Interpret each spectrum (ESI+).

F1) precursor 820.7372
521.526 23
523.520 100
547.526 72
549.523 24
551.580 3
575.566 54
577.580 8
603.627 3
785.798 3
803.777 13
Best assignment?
Ion formula probably C51H98NO6+. This scan alone may not settle the call. Eluted at 1639 s.

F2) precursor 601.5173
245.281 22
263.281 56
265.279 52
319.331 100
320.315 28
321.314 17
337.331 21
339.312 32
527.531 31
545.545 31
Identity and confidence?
Ion formula probably C39H69O4+. This scan alone may not settle the call. Eluted at 1639 s.

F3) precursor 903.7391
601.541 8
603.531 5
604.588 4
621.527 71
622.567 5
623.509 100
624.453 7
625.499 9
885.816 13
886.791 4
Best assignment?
Composition C57H100NaO6+; not identified further. This scan alone may not settle the call. Eluted at 1643 s.

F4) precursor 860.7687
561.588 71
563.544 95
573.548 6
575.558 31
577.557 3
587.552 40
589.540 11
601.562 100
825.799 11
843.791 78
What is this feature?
Ion formula probably C54H102NO6+. Eluted at 1651 s.

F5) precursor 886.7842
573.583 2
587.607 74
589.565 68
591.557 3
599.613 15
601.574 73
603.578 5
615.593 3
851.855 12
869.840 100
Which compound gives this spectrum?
Composition C56H104NO6+; not identified further. This scan alone may not settle the call. Eluted at 1651 s.

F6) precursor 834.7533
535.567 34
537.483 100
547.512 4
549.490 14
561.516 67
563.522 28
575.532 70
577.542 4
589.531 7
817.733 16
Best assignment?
Ion formula probably C52H100NO6+. Eluted at 1652 s.

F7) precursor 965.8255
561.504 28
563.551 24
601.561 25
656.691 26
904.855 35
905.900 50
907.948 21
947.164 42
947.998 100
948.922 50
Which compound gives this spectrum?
Ion formula probably C61H109N2O6+. Another ion of the same compound would help confirm this. Eluted at 1656 s.

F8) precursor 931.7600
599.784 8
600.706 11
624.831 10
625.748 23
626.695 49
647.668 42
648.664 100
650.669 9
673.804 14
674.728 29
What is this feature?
Ion formula probably C59H102NaO6+. The selected precursor is its M+2 isotope peak. Eluted at 1659 s.

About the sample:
Organism or sample type: Homo sapiens
Mass spectrometer: LTQ Velos ETD
Material: blood plasma
Method: LC-MS/MS lipidomics, positive mode
Study: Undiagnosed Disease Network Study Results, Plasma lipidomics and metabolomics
